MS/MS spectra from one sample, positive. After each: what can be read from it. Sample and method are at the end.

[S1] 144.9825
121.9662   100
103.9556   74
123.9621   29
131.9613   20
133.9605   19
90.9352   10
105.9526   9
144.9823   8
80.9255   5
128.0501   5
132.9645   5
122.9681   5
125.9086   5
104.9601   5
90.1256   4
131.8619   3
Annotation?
Likely inorganic or metal-containing ion. (p = 0.80). It comes off at 10.7 min.

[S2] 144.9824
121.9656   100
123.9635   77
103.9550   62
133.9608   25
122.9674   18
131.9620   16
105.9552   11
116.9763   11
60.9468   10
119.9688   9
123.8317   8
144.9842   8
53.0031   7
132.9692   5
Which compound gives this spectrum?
Likely inorganic or metal-containing ion. (p = 0.80). It comes off at 13.4 min.

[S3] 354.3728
354.3724   100 [precursor]
284.2939   60 [C18H38NO+ loss of C5H10]
285.2946   11
88.0746   8 [C4H10NO+]
102.0916   5 [C5H12NO+]
190.1183   4
200.1957   4
312.3217   3
100.1150   3
287.3050   3
138.0505   3
221.8324   3
172.0935   3
130.1245   3
89.0792   3
144.1382   2 [C8H18NO+]
172.1669   2
310.2407   2
123.1134   2
156.1319   2
148.0930   2
149.0113   2
Which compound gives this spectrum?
[M+H]+ of C23H47NO; a weak lead is amylamine-C18:0, CCCCCCCCCCCCCCCCCC(=O)NCCCCC or something close to it. A better scan would help confirm this. (p = 0.69). It comes off at 9.8 min.
Ranked candidates for C23H47NO [M+H]+: amylamine-C18:0, CCCCCCCCCCCCCCCCCC(=O)NCCCCC, p=13% | N-(3-methylbutyl)octadecanamide, CCCCCCCCCCCCCCCCCC(=O)NCCC(C)C, p=10% | N-undecyldodecanamide, CCCCCCCCCCCNC(=O)CCCCCCCCCCC, p=4% | not listed, p=73%

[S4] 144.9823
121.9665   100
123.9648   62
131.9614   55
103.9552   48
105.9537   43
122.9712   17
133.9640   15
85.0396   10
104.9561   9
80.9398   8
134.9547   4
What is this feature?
Likely inorganic or metal-containing ion. (p = 0.80). It comes off at 11.3 min.

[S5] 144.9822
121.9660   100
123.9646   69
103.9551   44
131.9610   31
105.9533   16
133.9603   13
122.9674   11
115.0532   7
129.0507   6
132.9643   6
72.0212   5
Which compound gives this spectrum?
Likely inorganic or metal-containing ion. (p = 0.80). It comes off at 9.7 min.

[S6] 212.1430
120.0800   100 [C8H10N+ loss of C7H8]
212.1434   31 [precursor]
170.0955   25 [C12H12N+ loss of C3H6]
171.8993   14
169.0868   14
103.0512   14
155.8821   13
154.8918   12
93.0581   11 [C6H7N+•]
85.9236   10
117.0706   10 [C9H9+ loss of C6H9N]
153.0686   10 [C12H9+ loss of C3H9N]
121.0793   10
139.1528   9
168.0795   9 [C12H10N+ loss of C3H8]
118.0661   9
115.9547   9
149.0282   8
170.9095   8
134.0953   8 [C9H12N+ loss of C6H6]
131.9301   8
169.9527   8
Identity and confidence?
Likely formula C15H17N ([M+H]+, ion C15H18N+). (p = 0.84). It comes off at 7.1 min.

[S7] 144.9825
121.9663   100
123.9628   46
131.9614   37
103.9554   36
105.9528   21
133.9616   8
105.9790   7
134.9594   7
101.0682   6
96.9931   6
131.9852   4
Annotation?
Likely inorganic or metal-containing ion. (p = 0.80). It comes off at 10.2 min.

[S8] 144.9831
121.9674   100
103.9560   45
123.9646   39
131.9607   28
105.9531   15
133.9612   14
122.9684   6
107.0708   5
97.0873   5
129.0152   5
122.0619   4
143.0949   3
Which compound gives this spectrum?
Likely inorganic or metal-containing ion. (p = 0.80). It comes off at 13.9 min.

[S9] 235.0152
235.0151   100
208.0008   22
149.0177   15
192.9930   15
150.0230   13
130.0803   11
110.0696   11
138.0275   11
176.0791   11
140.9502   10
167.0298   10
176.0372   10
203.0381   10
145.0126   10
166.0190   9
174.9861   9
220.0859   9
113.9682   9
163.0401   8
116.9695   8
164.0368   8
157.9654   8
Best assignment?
Composition C8H6F3N2OS+; not identified further. It comes off at 5.2 min.

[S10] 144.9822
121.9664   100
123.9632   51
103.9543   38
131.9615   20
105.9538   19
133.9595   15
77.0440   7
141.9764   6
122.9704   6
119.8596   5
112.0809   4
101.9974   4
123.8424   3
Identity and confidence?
Likely inorganic or metal-containing ion. (p = 0.80). It comes off at 11.8 min.

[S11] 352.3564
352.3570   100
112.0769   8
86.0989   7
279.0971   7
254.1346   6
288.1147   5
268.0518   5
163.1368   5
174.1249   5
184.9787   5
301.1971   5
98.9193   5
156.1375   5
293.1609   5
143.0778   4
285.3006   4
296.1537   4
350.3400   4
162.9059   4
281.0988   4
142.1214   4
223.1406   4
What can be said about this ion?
Best ion formula, uncertain: C23H46NO+. A better scan would help confirm this. It comes off at 10.1 min.

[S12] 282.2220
282.2216   100 [precursor]
134.0960   76 [C9H12N+]
211.1339   30 [C15H17N+•]
210.1262   19 [C15H16N+ loss of C5H12]
135.0993   14
212.1415   5
201.0771   4
117.0696   4 [C9H9+]
224.1414   3
106.0653   3
139.1083   3
92.0513   3
208.8824   2
170.0965   2
195.1025   2
161.1344   2
114.9658   2
169.0909   2
109.1011   2
124.1014   2
196.1110   2
173.0979   2
Identity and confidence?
[M+H]+ of C20H27N; best candidate, uncertain: N-phenyl-4-(2,4,4-trimethylpentan-2-yl)aniline, CC(C)(C)CC(C)(C)c1ccc(Nc2ccccc2)cc1. Class: Benzene and substituted derivatives. (p = 0.54). It comes off at 8.4 min.
Ranked candidates for C20H27N [M+H]+: N-phenyl-4-(2,4,4-trimethylpentan-2-yl)aniline, CC(C)(C)CC(C)(C)c1ccc(Nc2ccccc2)cc1, p=54% | DBDPA, CC(C)(C)c1ccc(Nc2ccc(C(C)(C)C)cc2)cc1, p=10% | 4-(2-methylheptan-2-yl)-N-phenylaniline, CCCCCC(C)(C)c1ccc(Nc2ccccc2)cc1, p=6% | not listed, p=30%

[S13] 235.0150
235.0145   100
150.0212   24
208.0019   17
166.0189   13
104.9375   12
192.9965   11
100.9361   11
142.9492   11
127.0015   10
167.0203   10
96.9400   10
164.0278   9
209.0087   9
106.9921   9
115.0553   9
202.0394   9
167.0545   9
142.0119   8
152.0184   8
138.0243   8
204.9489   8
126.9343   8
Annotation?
[M+H]+ of C8H5F3N2OS; best candidate, uncertain: Riluzole, Nc1nc2ccc(OC(F)(F)F)cc2s1. It comes off at 3.4 min.

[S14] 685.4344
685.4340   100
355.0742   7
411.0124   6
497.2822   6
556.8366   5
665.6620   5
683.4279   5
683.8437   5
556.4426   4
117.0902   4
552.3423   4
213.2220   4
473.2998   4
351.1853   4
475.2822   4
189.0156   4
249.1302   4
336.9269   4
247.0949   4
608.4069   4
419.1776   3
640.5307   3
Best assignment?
Best ion formula, uncertain: C42H63NaO4P+. This ion alone may not settle the call. It comes off at 11.3 min.

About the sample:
Instrument: maXis
Study design: A mixture of 137 standards at equimolar concentration was serially diluted 1:10 from 10 uM to 100 pM to build a calibration curve. Each sample was injected three times in positive mode, with blanks and solvent washes between runs.
Run type: blank
Method: maXis, positive mode
Project: 137 Standards maXis No Background Positive
